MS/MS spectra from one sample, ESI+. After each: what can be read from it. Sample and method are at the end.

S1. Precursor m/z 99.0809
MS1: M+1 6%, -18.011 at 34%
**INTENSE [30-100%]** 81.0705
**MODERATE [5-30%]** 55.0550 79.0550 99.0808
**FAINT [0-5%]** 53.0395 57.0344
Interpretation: Ion C6H11O+, likely [M+H]+ of C6H10O; structure open. Elutes at 82 s. Collision energy 40.
Chance of each structure for C6H10O [M+H]+: Cyclohexanone, O=C1CCCCC1: 0.09; 3-methylcyclopentanone, CC1CCC(=O)C1: 0.08; 4-hexen-3-one, CC=CC(=O)CC: 0.07; none of these: 0.76

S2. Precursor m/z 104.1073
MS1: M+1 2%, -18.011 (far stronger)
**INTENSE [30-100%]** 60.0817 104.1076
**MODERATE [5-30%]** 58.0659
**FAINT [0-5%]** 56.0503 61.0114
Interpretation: Peaks explained: 60.0817 C3H10N+, 58.0659 C3H8N+. [M]+ of C5H14NO, probably Choline, C[N+](C)(C)CCO. Class: Organonitrogen compounds. Elutes at 83 s. Collision energy 40.
Chance of each structure for C5H14NO [M]+: Choline, C[N+](C)(C)CCO: 0.90; none of these: 0.10

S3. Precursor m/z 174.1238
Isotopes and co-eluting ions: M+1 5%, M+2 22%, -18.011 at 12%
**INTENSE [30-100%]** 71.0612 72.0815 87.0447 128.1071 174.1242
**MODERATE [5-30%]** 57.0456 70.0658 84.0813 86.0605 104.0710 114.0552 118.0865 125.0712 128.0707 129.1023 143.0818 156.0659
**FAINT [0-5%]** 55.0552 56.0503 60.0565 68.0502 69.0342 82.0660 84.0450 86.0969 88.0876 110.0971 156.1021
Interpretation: Assigned ions: 118.0865 C5H12NO2+, 87.0447 C4H7O2+, 84.0813 C5H10N+, 72.0815 C4H10N+, 71.0612 C3H7N2+, 57.0456 C2H5N2+. Ion C7H16N3O2+, likely [M+H]+ of C7H15N3O2; structure open. Class: Carboxylic acids and derivatives. Elutes at 83 s. Collision energy 40.
Chance of each structure for C7H15N3O2 [M+H]+: CN=C(N)NC(C(=O)O)C(C)C (in silico): 0.05; CN=C(NC)NCCCC(=O)O (in silico): 0.04; NIO, CC(=N)NCCCC(N)C(=O)O: 0.04; none of these: 0.87

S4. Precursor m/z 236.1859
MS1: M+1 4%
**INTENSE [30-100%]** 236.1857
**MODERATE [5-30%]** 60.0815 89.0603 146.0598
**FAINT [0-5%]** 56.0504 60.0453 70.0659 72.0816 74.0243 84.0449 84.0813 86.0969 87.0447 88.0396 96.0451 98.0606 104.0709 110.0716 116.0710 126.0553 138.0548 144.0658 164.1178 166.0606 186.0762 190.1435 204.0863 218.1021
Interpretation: Composition C11H26NO4+; not identified further. This scan alone may not settle the call. Elutes at 83 s. Collision energy 40.

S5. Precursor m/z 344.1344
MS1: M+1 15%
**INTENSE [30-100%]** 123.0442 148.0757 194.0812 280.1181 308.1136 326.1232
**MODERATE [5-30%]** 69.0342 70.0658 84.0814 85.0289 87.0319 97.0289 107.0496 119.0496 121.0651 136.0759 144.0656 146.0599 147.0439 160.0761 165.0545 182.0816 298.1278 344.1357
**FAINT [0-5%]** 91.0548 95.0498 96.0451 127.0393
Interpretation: Fragments: 194.0812 C10H12NO3+, 148.0757 C9H10NO+, 123.0442 C7H7O2+. Composition C15H22NO8+; not identified further. Class: Carboxylic acids and derivatives. Elutes at 85 s. Collision energy 40.

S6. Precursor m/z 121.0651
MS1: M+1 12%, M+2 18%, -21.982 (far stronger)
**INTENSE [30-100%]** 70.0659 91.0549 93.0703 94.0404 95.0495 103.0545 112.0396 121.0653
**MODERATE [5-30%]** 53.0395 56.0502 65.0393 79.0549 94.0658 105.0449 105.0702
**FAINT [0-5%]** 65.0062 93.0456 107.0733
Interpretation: Mass differences fit H2O to 103.0545, CO to 93.0703, CH2O to 91.0549, C2H2O to 79.0549. Small ions: 105.0702 C8H9+, 103.0545 C8H7+, 95.0495 C6H7O+, 94.0404 C4H4N3+, 93.0703 C7H9+, 91.0549 C7H7+, 79.0549 C6H7+, 65.0393 C5H5+. Often a marker: 91.0549 (benzyl or tropylium); isomers are possible. Elutes at 85 s. Collision energy 40.

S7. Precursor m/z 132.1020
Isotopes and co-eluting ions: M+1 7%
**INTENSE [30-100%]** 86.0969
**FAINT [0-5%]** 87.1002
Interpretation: Tentatively Leucine, CC(C)CC(N)C(=O)O or a related isomer (C6H13NO2, [M+H]+). Class: Carboxylic acids and derivatives. Elutes at 86 s. Collision energy 40.
Chance of each structure for C6H13NO2 [M+H]+: Leucine, CC(C)CC(N)C(=O)O: 0.56; Isoleucine, CCC(C)C(N)C(=O)O: 0.08; none of these: 0.36

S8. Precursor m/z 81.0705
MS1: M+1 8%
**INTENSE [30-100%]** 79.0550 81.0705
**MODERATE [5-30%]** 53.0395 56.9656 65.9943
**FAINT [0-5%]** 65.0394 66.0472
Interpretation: Mass differences fit C2H4 to 53.0395. Small ions: 79.0550 C6H7+. Elutes at 87 s. Collision energy 40.

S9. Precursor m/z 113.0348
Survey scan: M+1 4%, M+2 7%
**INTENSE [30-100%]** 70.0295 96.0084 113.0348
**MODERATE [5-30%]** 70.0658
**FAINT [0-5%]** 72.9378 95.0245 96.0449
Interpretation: [M+H]+ of C4H4N2O2, probably Uracil, O=c1cc[nH]c(=O)[nH]1. Class: Diazines. Elutes at 89 s. Collision energy 40.
Chance of each structure for C4H4N2O2 [M+H]+: Uracil, O=c1cc[nH]c(=O)[nH]1: 0.82; none of these: 0.18

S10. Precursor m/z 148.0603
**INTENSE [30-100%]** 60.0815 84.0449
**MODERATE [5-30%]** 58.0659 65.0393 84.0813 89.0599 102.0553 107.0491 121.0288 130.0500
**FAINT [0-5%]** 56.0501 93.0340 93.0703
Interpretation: Fragments: 102.0553 C4H8NO2+, 84.0449 C4H6NO+, 60.0815 C3H10N+. [M+H]+ of C5H9NO4, probably glutamic acid, NC(CCC(=O)O)C(=O)O. Class: Carboxylic acids and derivatives. The spectrum may be mixed. Elutes at 89 s. Collision energy 40.
Chance of each structure for C5H9NO4 [M+H]+: glutamic acid, NC(CCC(=O)O)C(=O)O: 0.86; none of these: 0.14

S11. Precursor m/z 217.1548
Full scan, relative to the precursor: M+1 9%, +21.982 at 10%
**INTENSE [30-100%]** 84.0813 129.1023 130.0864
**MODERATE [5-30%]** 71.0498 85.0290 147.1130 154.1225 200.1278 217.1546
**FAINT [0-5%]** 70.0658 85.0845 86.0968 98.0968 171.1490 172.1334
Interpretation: Ion C10H21N2O3+, likely [M+H]+ of C10H20N2O3; structure open. Class: Carboxylic acids and derivatives. Elutes at 89 s. Collision energy 40.
Chance of each structure for C10H20N2O3 [M+H]+: Lys-C4:0, CCCC(=O)NC(CCCCN)C(=O)O: 0.12; none of these: 0.88

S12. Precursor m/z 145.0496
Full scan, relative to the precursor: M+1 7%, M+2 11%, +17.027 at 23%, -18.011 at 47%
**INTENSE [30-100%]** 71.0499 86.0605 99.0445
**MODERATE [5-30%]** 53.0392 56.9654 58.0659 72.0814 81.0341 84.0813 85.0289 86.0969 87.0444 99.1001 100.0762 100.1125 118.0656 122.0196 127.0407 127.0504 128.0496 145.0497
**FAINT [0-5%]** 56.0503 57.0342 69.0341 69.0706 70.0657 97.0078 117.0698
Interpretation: Mass differences fit CH2O2 to 99.0445, CH2O2 + H2O to 81.0341, C2H2O3 to 71.0499. Small ions: 99.0445 C5H7O2+, 87.0444 C4H7O2+, 85.0289 C4H5O2+, 81.0341 C5H5O+, 71.0499 C4H7O+, 53.0392 C4H5+. Elutes at 91 s. Collision energy 40.

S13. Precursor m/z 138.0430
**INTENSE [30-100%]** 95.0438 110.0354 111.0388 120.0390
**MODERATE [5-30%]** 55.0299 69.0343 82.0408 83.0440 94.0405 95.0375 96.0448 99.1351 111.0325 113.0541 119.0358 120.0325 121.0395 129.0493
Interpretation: Small ions: 110.0354 C4H4N3O+, 94.0405 C4H4N3+, 69.0343 C4H5O+, 55.0299 C2H3N2+. The spectrum may be mixed. Elutes at 91 s. Collision energy 40.

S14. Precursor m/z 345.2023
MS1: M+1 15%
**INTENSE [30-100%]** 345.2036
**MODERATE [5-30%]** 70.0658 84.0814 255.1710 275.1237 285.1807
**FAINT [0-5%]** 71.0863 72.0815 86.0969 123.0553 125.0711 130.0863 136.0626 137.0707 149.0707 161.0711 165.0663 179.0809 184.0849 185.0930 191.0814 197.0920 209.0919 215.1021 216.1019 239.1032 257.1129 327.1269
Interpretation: Tentative composition C16H29N2O6+. The call may need more than this one scan. Elutes at 91 s. Collision energy 40.

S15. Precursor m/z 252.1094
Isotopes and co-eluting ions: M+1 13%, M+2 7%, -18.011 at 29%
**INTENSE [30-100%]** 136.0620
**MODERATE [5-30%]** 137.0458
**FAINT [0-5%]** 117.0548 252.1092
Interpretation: [M+H]+ of C10H13N5O3, probably Deoxyadenosine, Nc1ncnc2c1ncn2C1CC(O)C(CO)O1. Class: Purine nucleosides. Elutes at 91 s. Collision energy 40.
Chance of each structure for C10H13N5O3 [M+H]+: Deoxyadenosine, Nc1ncnc2c1ncn2C1CC(O)C(CO)O1: 0.70; none of these: 0.30

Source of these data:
Organism or sample type: Mus musculus
Mass spectrometer: ABI Sciex 5600 TripleTOF
Treatment: ovariectomy plus saline injection
Material: Feces
Sample: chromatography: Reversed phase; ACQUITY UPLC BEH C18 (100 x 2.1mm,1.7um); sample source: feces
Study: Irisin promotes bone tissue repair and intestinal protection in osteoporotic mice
